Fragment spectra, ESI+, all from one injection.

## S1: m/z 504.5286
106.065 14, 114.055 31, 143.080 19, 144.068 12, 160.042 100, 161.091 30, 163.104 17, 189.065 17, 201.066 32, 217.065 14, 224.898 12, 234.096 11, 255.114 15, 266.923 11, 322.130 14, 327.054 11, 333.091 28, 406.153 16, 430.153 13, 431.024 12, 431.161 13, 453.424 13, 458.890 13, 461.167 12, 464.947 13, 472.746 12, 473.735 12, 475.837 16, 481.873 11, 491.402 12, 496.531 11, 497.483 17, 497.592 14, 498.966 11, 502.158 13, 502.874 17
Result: Small ions: 114.055 C5H8NO2+, 106.065 C7H8N+. No confident formula. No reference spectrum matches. RT 898 s.

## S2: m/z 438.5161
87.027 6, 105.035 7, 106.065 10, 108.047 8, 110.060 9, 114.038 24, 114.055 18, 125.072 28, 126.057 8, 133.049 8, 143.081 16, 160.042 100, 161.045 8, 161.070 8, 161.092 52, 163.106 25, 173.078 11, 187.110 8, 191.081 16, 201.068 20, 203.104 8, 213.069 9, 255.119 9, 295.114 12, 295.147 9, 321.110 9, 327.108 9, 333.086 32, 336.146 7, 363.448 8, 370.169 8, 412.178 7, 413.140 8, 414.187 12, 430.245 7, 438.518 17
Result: Small ions: 161.092 C6H13N2O3+, 143.081 C6H11N2O2+, 125.072 C6H9N2O+, 114.055 C5H8NO2+, 110.060 C6H8NO+, 106.065 C7H8N+. No confident formula. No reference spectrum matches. RT 897 s.

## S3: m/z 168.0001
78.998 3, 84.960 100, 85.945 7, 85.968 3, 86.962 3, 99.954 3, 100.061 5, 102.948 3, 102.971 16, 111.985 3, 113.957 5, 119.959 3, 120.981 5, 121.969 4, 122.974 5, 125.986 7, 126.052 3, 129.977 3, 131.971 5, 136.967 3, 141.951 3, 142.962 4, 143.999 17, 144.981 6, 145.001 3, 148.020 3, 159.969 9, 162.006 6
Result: Likely inorganic or metal-containing ion. (p = 0.65). RT 901 s.

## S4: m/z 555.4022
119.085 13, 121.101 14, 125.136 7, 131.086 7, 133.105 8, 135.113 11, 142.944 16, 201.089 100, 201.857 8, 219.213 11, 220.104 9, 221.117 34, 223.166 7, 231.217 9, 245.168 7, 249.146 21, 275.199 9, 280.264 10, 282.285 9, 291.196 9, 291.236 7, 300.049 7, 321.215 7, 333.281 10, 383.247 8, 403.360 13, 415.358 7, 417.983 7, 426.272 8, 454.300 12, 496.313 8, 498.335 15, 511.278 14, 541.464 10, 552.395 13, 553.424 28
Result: Small ions: 135.113 C5H15N2O2+, 131.086 C10H11+, 121.101 C9H13+, 119.085 C9H11+. No confident formula. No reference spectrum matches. RT 733 s.

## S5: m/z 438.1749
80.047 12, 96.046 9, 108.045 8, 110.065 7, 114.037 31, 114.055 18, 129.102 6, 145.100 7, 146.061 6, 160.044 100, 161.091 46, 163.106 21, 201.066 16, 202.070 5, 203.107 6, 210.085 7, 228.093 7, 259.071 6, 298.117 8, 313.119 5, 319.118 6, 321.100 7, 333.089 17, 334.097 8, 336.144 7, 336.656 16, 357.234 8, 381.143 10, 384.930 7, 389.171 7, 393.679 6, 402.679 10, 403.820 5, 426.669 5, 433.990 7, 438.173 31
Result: Small ions: 145.100 C11H13+, 114.055 C5H8NO2+, 108.045 C6H6NO+. No confident formula. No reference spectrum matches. RT 898 s.

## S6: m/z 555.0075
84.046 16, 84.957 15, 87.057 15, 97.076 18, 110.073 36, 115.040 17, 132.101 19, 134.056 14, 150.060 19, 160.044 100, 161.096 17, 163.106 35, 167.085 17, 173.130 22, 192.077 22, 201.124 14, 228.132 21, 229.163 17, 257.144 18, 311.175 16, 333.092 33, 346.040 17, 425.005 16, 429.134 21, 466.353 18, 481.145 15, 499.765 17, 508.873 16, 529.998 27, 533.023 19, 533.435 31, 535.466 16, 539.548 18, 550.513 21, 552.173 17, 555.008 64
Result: Small ions: 115.040 C5H7O3+, 97.076 C5H9N2+. No confident formula. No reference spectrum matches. RT 900 s.

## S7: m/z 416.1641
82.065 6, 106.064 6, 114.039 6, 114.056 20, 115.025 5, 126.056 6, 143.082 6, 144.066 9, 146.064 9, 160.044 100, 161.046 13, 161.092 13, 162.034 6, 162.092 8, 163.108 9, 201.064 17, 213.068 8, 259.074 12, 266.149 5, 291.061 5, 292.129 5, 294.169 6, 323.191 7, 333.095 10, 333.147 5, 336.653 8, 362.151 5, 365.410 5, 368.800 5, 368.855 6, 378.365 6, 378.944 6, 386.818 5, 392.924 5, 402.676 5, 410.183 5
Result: Small ions: 161.092 C6H13N2O3+, 144.066 C6H10NO3+, 143.082 C6H11N2O2+, 126.056 C6H8NO2+, 82.065 C5H8N+. No confident formula. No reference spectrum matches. RT 902 s.

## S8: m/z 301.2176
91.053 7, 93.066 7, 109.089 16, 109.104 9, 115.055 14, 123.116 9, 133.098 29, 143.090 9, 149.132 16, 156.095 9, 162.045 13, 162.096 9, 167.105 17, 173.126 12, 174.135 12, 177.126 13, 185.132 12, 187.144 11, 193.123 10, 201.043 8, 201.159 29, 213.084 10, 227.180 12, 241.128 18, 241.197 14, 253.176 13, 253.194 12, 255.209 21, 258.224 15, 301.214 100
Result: Neutral losses: C2H4O2 to 241.197. Small ions: 149.132 C11H17+. No confident formula. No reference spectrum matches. RT 768 s.

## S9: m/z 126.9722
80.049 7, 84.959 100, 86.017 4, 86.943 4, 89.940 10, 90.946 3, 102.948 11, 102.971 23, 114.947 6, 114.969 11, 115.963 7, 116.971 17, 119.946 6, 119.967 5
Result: Likely inorganic or metal-containing ion. (p = 0.80). RT 902 s.

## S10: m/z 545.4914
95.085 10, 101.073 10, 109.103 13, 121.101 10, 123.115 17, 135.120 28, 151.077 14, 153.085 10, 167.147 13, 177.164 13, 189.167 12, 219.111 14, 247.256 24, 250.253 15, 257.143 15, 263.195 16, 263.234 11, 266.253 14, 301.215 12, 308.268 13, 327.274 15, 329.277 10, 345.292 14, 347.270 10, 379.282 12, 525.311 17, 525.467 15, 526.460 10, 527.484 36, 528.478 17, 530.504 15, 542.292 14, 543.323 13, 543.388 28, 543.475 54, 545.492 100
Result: Ion formula probably C36H65O3+. Much of the strong signal is not assigned to this ion. RT 769 s.

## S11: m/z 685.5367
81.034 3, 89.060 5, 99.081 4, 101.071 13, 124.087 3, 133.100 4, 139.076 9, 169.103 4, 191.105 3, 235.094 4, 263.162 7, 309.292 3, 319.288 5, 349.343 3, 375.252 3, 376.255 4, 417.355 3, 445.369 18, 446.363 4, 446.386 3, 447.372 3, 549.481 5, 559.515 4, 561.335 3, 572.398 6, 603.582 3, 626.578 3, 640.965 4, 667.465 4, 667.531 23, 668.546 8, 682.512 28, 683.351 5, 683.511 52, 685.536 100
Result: Small ions: 133.100 C10H13+, 124.087 C6H10N3+, 101.071 C4H9N2O+, 99.081 C6H11O+, 89.060 C4H9O2+, 81.034 C5H5O+. No confident formula. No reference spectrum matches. RT 784 s.

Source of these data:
Source: Mus musculus
Acquired on: maXis
Preparation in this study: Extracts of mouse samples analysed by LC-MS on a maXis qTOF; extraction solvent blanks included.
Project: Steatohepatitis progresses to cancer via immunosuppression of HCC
